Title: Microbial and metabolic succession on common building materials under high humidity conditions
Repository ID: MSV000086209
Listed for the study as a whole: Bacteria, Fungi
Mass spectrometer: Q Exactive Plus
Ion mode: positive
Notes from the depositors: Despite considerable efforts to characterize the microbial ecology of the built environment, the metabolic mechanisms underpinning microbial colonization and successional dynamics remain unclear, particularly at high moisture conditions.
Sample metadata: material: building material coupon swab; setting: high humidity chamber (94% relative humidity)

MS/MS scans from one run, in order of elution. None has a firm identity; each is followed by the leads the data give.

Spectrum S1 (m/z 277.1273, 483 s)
(69.0341) 100 [C4H5O+] | (87.0444) 84 [C4H7O2+ (piece *CC(=O)OCC)] | (105.0549) 6 [C4H9O3+] | (107.0861) 6 [C8H11+] | (115.0390) 8 [C5H7O3+] | (121.1014) 4 | (129.0178) 8 [C5H5O4+] | (133.0497) 6 [C5H9O4+] | (157.0493) 35 [C7H9O4+] | (167.1062) 19 [C10H15O2+] | (231.1379) 9
[M+H]+ of C12H20O7, probably Triethyl citrate, CCOC(=O)CC(O)(CC(=O)OCC)C(=O)OCC. Likely class: Carboxylic acids and derivatives. (p = 0.80).
Candidates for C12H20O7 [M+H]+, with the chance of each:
  Triethyl citrate, CCOC(=O)CC(O)(CC(=O)OCC)C(=O)OCC (0.80)
  3R-[3R-(3R-Hydroxybutyryloxy)-butyryloxy)buteric acid, CC(O)CC(=O)OC(C)CC(=O)OC(C)CC(=O)O (0.06)
  something else (0.14)

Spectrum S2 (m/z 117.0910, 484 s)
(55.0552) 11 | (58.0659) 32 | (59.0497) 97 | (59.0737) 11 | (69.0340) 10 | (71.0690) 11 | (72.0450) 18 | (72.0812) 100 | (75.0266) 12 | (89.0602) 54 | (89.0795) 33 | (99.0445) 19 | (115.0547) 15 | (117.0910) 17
Tentative composition C6H13O2+.

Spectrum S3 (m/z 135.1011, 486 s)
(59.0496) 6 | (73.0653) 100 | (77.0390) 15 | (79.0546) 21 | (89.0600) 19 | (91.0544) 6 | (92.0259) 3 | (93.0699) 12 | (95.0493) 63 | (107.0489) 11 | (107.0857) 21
Tentatively 2-(2-Ethoxyethoxy)ethanol, CCOCCOCCO (C6H14O3, [M+H]+).

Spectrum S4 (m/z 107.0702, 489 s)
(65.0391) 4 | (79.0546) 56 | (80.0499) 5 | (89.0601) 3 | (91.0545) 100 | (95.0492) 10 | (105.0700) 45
Ion formula C4H11O3+; adduct and structure open. This scan alone may not settle the call. Some main peaks are unassigned, so the spectrum may be mixed.

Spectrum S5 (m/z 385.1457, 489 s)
(59.0498) 11 [C3H7O+] | (195.0623) 64 [C8H12NaO4+] | (213.0728) 100 [C8H14NaO5+] | (214.0760) 7 | (257.1528) 5 | (281.0988) 88 [C12H18NaO6+] | (282.1024) 8 | (285.1844) 11 | (287.1638) 8 | (291.1590) 6 | (299.1092) 80 [C12H20NaO7+] | (300.1121) 9 | (303.1582) 6 | (385.1464) 82 [C16H26NaO9+ precursor]
[M+Na]+ of C16H26O9, probably CC(O)CC(=O)OC(C)CC(=O)OC(C)CC(=O)OC(C)CC(=O)O. Likely class: Carboxylic acids and derivatives. (p = 0.76).
Candidates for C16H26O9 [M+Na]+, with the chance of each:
  CC(O)CC(=O)OC(C)CC(=O)OC(C)CC(=O)OC(C)CC(=O)O (0.76)
  something else (0.24)

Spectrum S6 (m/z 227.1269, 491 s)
(93.0701) 9 [C7H9+] | (95.0857) 8 [C7H11+] | (105.0700) 10 [C8H9+] | (107.0854) 12 [C8H11+] | (109.1012) 11 [C8H13+] | (121.1010) 28 [C9H13+] | (123.0805) 8 [C8H11O+] | (135.1165) 11 [C10H15+] | (145.1007) 10 [C11H13+] | (151.0747) 8 [C9H11O2+] | (163.1112) 21 [C11H15O+] | (181.1218) 49 [C11H17O2+] | (191.1061) 18 [C12H15O2+] | (209.0439) 100
Likely formula C12H18O4 ([M+H]+, ion C12H19O4+). (p = 0.83)

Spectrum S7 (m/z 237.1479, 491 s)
(73.0653) 58 [C4H9O+] | (87.0445) 44 [C4H7O2+] | (95.0858) 34 [C7H11+] | (107.0856) 38 [C8H11+] | (115.0752) 36 [C6H11O2+] | (121.1009) 49 [C9H13+] | (145.1009) 44 [C11H13+] | (159.1165) 43 [C12H15+] | (173.1325) 36 [C13H17+] | (191.1427) 41 [C13H19O+] | (201.1630) 61 | (219.1375) 56 [C14H19O2+] | (219.1732) 100 | (237.1471) 47 [C14H21O3+ precursor]
Ion formula C14H21O3+; adduct and structure open. (p = 1.00)

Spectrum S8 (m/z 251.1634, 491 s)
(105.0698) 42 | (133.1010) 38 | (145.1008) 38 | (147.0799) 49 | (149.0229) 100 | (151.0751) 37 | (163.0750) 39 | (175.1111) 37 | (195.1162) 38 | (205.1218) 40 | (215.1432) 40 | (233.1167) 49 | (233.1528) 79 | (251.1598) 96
Losses from the precursor: H2O to 233.1528, 2 H2O to 215.1432, C2H6O to 205.1218. Small ions: 145.1008 C11H13+, 133.1010 C10H13+, 105.0698 C8H9+.
